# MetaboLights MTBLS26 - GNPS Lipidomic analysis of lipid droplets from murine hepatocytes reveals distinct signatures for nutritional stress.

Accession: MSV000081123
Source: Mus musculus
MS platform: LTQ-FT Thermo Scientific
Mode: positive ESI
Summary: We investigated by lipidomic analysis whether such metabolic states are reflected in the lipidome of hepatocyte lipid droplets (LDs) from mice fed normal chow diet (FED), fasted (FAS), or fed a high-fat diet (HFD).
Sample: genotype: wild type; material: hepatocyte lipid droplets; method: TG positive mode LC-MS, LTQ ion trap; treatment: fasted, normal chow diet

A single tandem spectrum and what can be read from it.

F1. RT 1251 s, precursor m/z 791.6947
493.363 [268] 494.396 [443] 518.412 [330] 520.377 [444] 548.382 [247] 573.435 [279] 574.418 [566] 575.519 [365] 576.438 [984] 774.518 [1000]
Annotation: Best ion formula, uncertain: C49H92NO6+. What was isolated is the M+1 isotope of that ion.
